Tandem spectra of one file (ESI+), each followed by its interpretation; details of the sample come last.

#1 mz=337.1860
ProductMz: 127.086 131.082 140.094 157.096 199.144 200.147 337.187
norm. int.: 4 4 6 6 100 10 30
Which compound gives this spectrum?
Tentative formulas, best first: C16H25N4O4+ (77% of fragment height). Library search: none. Retention 4.2 min.

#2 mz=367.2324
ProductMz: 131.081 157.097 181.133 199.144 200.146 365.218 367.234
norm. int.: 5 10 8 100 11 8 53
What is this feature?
Tentative formulas, best first: C18H31N4O4+ (86% of fragment height). Top candidate: [M+H]+ of C18H30N4O4. Assuming C18H31N4O4+: main product ions: 199.144 C10H19N2O2+, 181.133 C10H17N2O+, 157.097 C7H13N2O2+, 131.081 C5H11N2O2+. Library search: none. Retention 4.7 min.

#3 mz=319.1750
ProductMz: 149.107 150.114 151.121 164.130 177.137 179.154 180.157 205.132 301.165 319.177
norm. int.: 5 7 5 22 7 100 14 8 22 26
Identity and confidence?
C16H23N4O3+; most likely C16H22N4O3 as [M+H]+. No structure assigned. Estimated probability 0.72. Retention 5.5 min.
Annotated peaks: 319.177 precursor | 301.165 C16H21N4O2+ loss of H2O | 205.132 C12H17N2O+ loss of C4H6N2O2 | 179.154 C11H19N2+ loss of C5H4N2O3 | 177.137 C11H17N2+ loss of C5H6N2O3 | 164.130 C10H16N2+• | 149.107 C9H13N2+ loss of C7H10N2O3

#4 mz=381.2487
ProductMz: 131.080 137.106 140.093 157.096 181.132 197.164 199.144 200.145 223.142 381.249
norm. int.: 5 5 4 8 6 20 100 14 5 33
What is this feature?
Ion formula probably C19H33N4O4+. Estimated probability 0.66. Retention 6.2 min.
Annotated peaks: 381.249 precursor | 223.142 C12H19N2O2+ loss of C7H14N2O2 | 199.144 C10H19N2O2+ loss of C9H14N2O2 | 197.164 C11H21N2O+ loss of C8H12N2O3 | 181.132 C10H17N2O+ | 157.096 C7H13N2O2+ | 137.106 C8H13N2+ | 131.080 C5H11N2O2+

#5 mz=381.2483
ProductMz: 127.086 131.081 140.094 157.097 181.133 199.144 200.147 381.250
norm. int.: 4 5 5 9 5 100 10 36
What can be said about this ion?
Ion formula probably C19H33N4O4+. Estimated probability 0.66. Retention 5.9 min.
Annotated peaks: 381.250 precursor | 199.144 C10H19N2O2+ loss of C9H14N2O2 | 181.133 C10H17N2O+ | 157.097 C7H13N2O2+ | 131.081 C5H11N2O2+

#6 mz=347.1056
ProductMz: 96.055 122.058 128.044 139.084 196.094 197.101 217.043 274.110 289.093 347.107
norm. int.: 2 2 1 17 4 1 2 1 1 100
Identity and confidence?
Fragments with one fitting formula: 96.055 C4H6N3+. Tentative formulas, best first: C11H20N2NaO9+ (86% of fragment height). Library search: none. Retention 4.3 min.

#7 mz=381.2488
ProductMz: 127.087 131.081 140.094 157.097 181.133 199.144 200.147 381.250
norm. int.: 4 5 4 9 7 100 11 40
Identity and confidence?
Ion formula probably C19H33N4O4+. Estimated probability 0.66. Retention 5.9 min.
Annotated peaks: 381.250 precursor | 199.144 C10H19N2O2+ loss of C9H14N2O2 | 181.133 C10H17N2O+ | 157.097 C7H13N2O2+ | 131.081 C5H11N2O2+ | 127.087 C6H11N2O+

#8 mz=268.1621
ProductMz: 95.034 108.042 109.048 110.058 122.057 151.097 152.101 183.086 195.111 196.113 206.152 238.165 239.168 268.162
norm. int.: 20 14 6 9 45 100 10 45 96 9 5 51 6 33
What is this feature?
C11H23N3NaO3+; most likely C11H23N3O3 as [M+Na]+. No structure assigned. Another ion of the same compound would help confirm this. Estimated probability 0.82. Retention 6.8 min.
Annotated peaks: 268.162 precursor | 195.111 C8H16N2NaO2+ loss of C3H7NO | 122.057 C5H9NNaO+ loss of C6H14N2O2 | 110.058 C4H9NNaO+ loss of C7H14N2O2 | 108.042 C4H7NNaO+ loss of C7H16N2O2

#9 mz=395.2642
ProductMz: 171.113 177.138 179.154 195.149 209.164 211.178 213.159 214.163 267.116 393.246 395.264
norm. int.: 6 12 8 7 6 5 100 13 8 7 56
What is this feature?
Tentative formulas, best first: C20H35N4O4+ (75% of fragment height). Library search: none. Retention 6.6 min.

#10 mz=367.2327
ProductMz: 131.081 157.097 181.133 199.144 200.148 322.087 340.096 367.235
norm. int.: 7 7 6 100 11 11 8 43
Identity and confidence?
Fragments with one fitting formula: 131.081 C5H11N2O2+. Tentative formulas, best first: C18H31N4O4+ (65% of fragment height). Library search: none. Retention 4.9 min.

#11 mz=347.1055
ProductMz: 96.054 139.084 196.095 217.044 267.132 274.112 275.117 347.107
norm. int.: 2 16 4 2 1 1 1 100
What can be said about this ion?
Tentative formulas, best first: C11H20N2NaO9+ (83% of fragment height). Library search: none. Retention 4.3 min.

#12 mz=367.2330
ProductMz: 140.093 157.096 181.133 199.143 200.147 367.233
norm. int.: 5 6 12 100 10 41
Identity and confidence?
Tentative formulas, best first: C18H31N4O4+ (85% of fragment height). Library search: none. Retention 4.7 min.

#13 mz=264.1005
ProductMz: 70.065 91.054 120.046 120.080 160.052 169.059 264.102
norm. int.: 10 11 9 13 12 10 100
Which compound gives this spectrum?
Ion formula probably C17H14NO2+. Retention 4.3 min.

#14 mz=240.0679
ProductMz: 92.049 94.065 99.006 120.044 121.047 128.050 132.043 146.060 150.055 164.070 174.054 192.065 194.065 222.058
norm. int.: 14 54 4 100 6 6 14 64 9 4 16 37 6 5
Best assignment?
Tentatively Thiobutacin, CSC(CC(=O)c1ccccc1N)C(=O)O (C11H13NO3S, [M+H]+). Estimated probability 0.69. Retention 6.8 min.
Annotated peaks: 222.058 C11H12NO2S+ loss of H2O | 192.065 C10H10NO3+ loss of CH4S | 174.054 C10H8NO2+ loss of CH6OS | 164.070 C9H10NO2+ loss of C2H4OS | 150.055 C8H8NO2+ loss of C3H6OS | 146.060 C9H8NO+ loss of C2H6O2S | 132.043 C8H6NO+ loss of C3H8O2S | 128.050 C9H6N+ loss of C2H8O3S | 120.044 C7H6NO+ loss of C4H8O2S | 99.006 C4H3O3+ loss of C7H11NS | 94.065 C6H8N+ loss of C5H6O3S | 92.049 C6H6N+ loss of C5H8O3S
Possible structures for C11H13NO3S [M+H]+ (probability): Thiobutacin, CSC(CC(=O)c1ccccc1N)C(=O)O 69% | 4-anilino-2-methylsulfanyl-4-oxobutanoic acid, CSC(CC(=O)Nc1ccccc1)C(=O)O 6% | other 25%

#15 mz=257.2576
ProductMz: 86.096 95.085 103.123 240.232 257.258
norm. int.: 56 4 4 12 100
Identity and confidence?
[M+H]+ of C15H32N2O; a weak lead is N-(5-aminopentyl)decanamide, CCCCCCCCCC(=O)NCCCCCN or something close to it. The candidate was generated in silico. Likely class: Fatty Acyls. Estimated probability 0.70. Retention 7.9 min.
Annotated peaks: 257.258 precursor | 240.232 C15H30NO+ loss of NH3 | 103.123 C5H15N2+ loss of C10H18O | 95.085 C7H11+ loss of C8H22N2O | 86.096 C5H12N+ loss of C10H21NO
Possible structures for C15H32N2O [M+H]+ (probability): N-(5-aminopentyl)decanamide, CCCCCCCCCC(=O)NCCCCCN (in silico) 70% | other 30%

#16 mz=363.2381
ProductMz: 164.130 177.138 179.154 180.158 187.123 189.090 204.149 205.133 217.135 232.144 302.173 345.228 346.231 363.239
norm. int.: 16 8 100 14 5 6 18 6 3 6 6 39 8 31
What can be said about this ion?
Ion formula probably C19H31N4O3+. Estimated probability 0.66. Retention 7.2 min.
Annotated peaks: 363.239 precursor | 345.228 C19H29N4O2+ loss of H2O | 232.144 C13H18N3O+ loss of C6H13NO2 | 205.133 C12H17N2O+ loss of C7H14N2O2 | 204.149 C12H18N3+ loss of C7H13NO3 | 189.090 C12H13O2+ loss of C7H18N4O | 187.123 C12H15N2+ loss of C7H16N2O3 | 179.154 C11H19N2+ loss of C8H12N2O3 | 177.138 C11H17N2+ loss of C8H14N2O3 | 164.130 C10H16N2+•

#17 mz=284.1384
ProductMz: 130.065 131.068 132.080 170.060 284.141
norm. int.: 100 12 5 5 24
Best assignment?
[M+H]+ of C16H17N3O2; probably cyclo(L-Trp-L-Pro), O=C1NC(Cc2c[nH]c3ccccc23)C(=O)N2CCCC12 or a near isomer. Estimated probability 0.79. Retention 4.3 min.
Annotated peaks: 284.141 precursor | 170.060 C11H8NO+ loss of C5H10N2O | 132.080 C9H10N+ loss of C7H8N2O2 | 130.065 C9H8N+ loss of C7H10N2O2
Possible structures for C16H17N3O2 [M+H]+ (probability): cyclo(L-Trp-L-Pro), O=C1NC(Cc2c[nH]c3ccccc23)C(=O)N2CCCC12 79% | other 21%

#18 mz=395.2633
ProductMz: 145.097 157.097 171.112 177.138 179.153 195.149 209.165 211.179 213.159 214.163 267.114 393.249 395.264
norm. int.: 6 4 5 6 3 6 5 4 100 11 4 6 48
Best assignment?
Tentative formulas, best first: C20H35N4O4+ (85% of fragment height). Top candidate: [M+H]+ of C20H34N4O4. Assuming C20H35N4O4+: fragment formulas: 213.159 C11H21N2O2+, 209.165 C12H21N2O+, 195.149 C11H19N2O+, 177.138 C11H17N2+, 171.112 C8H15N2O2+, 145.097 C6H13N2O2+. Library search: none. Retention 6.6 min.

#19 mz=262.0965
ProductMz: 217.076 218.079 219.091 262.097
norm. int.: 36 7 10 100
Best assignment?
Tentatively 10H-indolo[3,2-b]quinoline-11-carboxamide, NC(=O)c1c2ccccc2nc2c1[nH]c1ccccc12 (C16H11N3O, [M+H]+). Estimated probability 0.64. Retention 4.7 min.
Annotated peaks: 262.097 precursor | 219.091 C15H11N2+ loss of HNCO | 217.076 C15H9N2+ loss of CH3NO
Possible structures for C16H11N3O [M+H]+ (probability): 10H-indolo[3,2-b]quinoline-11-carboxamide, NC(=O)c1c2ccccc2nc2c1[nH]c1ccccc12 64% | other 36%

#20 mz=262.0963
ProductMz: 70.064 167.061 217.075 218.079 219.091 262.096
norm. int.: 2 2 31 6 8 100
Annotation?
Tentatively 10H-indolo[3,2-b]quinoline-11-carboxamide, NC(=O)c1c2ccccc2nc2c1[nH]c1ccccc12 (C16H11N3O, [M+H]+). Estimated probability 0.64. Retention 4.7 min.
Annotated peaks: 262.096 precursor | 219.091 C15H11N2+ loss of HNCO | 217.075 C15H9N2+ loss of CH3NO
Possible structures for C16H11N3O [M+H]+ (probability): 10H-indolo[3,2-b]quinoline-11-carboxamide, NC(=O)c1c2ccccc2nc2c1[nH]c1ccccc12 64% | other 36%

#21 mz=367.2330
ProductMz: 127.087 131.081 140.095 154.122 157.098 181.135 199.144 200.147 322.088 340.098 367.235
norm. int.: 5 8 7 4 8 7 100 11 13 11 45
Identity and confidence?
Fragments with one fitting formula: 127.087 C6H11N2O+. Tentative formulas, best first: C18H31N4O4+ (64% of fragment height). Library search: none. Retention 5.0 min.

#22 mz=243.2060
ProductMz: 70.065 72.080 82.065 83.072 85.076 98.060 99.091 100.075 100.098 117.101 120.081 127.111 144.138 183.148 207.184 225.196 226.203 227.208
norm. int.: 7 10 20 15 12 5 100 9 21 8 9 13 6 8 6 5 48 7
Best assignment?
Ion formula probably C13H27N2O2+. Estimated probability 0.75. Retention 8.8 min.
Annotated peaks: 225.196 C13H25N2O+ loss of H2O | 207.184 C13H23N2+ loss of 2 H2O | 183.148 C10H19N2O+ loss of C3H8O | 144.138 C8H18NO+ loss of C5H9NO | 127.111 C8H15O+ loss of C5H12N2O | 120.081 C8H10N+ loss of C5H17NO2 | 117.101 C5H13N2O+ loss of C8H14O | 100.075 C5H10NO+ loss of C8H17NO | 99.091 C5H11N2+ loss of C8H16O2 | 98.060 C5H8NO+ loss of C8H19NO | 85.076 C4H9N2+ loss of C9H18O2 | 82.065 C5H8N+ loss of C8H19NO2 | 72.080 C4H10N+ loss of C9H17NO2 | 70.065 C4H8N+ loss of C9H19NO2

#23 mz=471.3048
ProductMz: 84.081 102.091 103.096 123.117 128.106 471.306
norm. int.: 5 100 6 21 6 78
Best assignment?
Ion formula probably C24H43N2O7+. Estimated probability 0.80. Retention 8.1 min.
Annotated peaks: 471.306 precursor | 128.106 C7H14NO+ | 123.117 C9H15+ | 102.091 C5H12NO+ | 84.081 C5H10N+

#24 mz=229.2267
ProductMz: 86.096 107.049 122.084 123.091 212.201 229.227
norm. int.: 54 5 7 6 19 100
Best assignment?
[M+H]+ of C13H28N2O; a weak lead is N-(5-aminopentyl)octanamide, CCCCCCCC(=O)NCCCCCN or something close to it. The candidate was generated in silico. Likely class: Carboximidic acids and derivatives. Estimated probability 0.69. Retention 6.0 min.
Annotated peaks: 229.227 precursor | 212.201 C13H26NO+ loss of NH3 | 86.096 C5H12N+ loss of C8H17NO
Possible structures for C13H28N2O [M+H]+ (probability): N-(5-aminopentyl)octanamide, CCCCCCCC(=O)NCCCCCN (in silico) 69% | other 31%

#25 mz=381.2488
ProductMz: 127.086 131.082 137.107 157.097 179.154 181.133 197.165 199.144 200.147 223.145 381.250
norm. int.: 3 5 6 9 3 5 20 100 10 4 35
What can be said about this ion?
Ion formula probably C19H33N4O4+. Estimated probability 0.66. Retention 6.1 min.
Annotated peaks: 381.250 precursor | 199.144 C10H19N2O2+ loss of C9H14N2O2 | 197.165 C11H21N2O+ loss of C8H12N2O3 | 181.133 C10H17N2O+ | 157.097 C7H13N2O2+ | 137.107 C8H13N2+ | 131.082 C5H11N2O2+

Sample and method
Species: Burkholderia
Instrument: impact
Extract: ethyl acetate
Medium: LB
Time: 24 h
Strain: Burkholderia cenocepacia K56-2
Study: Burkholderia trimethoprim LB
Repository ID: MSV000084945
